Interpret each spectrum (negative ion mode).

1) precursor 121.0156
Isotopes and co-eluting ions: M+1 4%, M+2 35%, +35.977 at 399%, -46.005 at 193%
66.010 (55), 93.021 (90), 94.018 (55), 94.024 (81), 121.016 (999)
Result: Best ion formula, uncertain: C4HN4O-. It comes off at 223 s. Energy setting: 40.

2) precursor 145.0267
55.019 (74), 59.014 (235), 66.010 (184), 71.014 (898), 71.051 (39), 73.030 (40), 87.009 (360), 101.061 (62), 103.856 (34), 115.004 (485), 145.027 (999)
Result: Likely formula C5H2N6 ([M-H]-, ion C5HN6-). Some main peaks are unassigned, so the spectrum may be mixed. The spectrum may be mixed. It comes off at 224 s. Energy setting: 40.

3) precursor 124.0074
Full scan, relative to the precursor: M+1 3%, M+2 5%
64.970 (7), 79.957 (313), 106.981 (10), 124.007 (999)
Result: [M-H]- of C2H7NO3S, probably Taurine, NCCS(=O)(=O)O. Class: Organic sulfonic acids and derivatives. It comes off at 226 s. Energy setting: 30.
Chance of each structure for C2H7NO3S [M-H]-: Taurine, NCCS(=O)(=O)O: 77%; none of these: 23%

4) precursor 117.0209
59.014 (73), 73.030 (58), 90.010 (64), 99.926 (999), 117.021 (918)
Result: Reads as inorganic or metal-containing ion. The spectrum may be mixed. It comes off at 226 s. Energy setting: 40.

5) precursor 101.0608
53.976 (299), 55.019 (849, C3H3O- (loss of C2H6O)), 59.014 (350, C2H3O2- (loss of C3H6)), 73.030 (312, C3H5O2- (loss of C2H4)), 96.038 (278), 101.061 (999, C5H9O2- precursor)
Result: Likely formula C5H10O2 ([M-H]-, ion C5H9O2-). The spectrum may be mixed. It comes off at 226 s. Energy setting: 50.
Chance of each structure for C5H10O2 [M-H]-: 1-propoxyethenol, C=C(O)OCCC: 15%; Ethyl propionate, CCOC(=O)CC: 6%; Methyl isobutyrate, COC(=O)C(C)C: 5%; none of these: 74%

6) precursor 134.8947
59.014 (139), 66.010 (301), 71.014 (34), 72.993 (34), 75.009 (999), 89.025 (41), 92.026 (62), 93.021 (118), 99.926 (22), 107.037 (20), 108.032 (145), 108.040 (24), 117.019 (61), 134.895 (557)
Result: Unknown. The spectrum may be mixed. It comes off at 226 s. Energy setting: 40.

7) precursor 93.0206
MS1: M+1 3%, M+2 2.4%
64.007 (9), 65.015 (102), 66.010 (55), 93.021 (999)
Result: Likely formula C3H2N4 ([M-H]-, ion C3HN4-). It comes off at 227 s. Energy setting: 40.

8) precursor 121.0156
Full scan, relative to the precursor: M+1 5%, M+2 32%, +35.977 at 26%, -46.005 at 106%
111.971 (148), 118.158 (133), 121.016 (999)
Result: Best ion formula, uncertain: C4HN4O-. A better scan would help confirm this. It comes off at 229 s. Energy setting: 40.

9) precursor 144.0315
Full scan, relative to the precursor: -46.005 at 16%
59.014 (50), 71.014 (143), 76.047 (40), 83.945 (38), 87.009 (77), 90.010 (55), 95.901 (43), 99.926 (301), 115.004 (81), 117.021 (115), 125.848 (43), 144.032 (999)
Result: Precursor loses HCN to 117.021. By mass alone: 115.004 C4H3O4-, 87.009 C3H3O3-, 71.014 C3H3O2-, 59.014 C2H3O2-. It comes off at 229 s. Energy setting: 40.

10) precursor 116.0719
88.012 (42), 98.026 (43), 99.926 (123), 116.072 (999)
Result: Composition C5H10NO2-; not identified further. A better scan would help confirm this. It comes off at 230 s. Energy setting: 30.

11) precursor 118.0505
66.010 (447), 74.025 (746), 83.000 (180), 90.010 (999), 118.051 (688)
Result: Composition C4H8NO3-; not identified further. It comes off at 231 s. Energy setting: 25.

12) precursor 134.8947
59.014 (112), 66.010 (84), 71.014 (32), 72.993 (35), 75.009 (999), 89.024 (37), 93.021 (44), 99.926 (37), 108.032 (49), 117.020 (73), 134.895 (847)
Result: Not annotated. The spectrum may be mixed. It comes off at 232 s. Energy setting: 40.

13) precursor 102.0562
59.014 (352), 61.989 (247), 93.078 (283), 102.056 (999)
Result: Best ion formula, uncertain: C4H8NO2-. It comes off at 232 s. Energy setting: 50.

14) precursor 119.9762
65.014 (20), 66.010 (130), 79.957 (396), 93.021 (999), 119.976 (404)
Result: Likely formula C2H3NO3S ([M-H]-, ion C2H2NO3S-). The spectrum may be mixed. It comes off at 233 s. Energy setting: 40.

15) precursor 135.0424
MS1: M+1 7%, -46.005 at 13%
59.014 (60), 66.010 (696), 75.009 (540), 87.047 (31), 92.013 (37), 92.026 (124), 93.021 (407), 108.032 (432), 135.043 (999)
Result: Best ion formula, uncertain: C4H3N6-. It comes off at 233 s. Energy setting: 40.

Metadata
MS platform: Thermo Orbitrap Exploris 120
Preparation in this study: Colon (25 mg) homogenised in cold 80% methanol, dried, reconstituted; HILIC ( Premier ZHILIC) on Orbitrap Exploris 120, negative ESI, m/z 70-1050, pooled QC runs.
Sample metadata: run type: pooled QC; chromatography: HILIC; Premier ZHILIC column (2.1 × 100 mm, 1.7 μm); material: Colon
Data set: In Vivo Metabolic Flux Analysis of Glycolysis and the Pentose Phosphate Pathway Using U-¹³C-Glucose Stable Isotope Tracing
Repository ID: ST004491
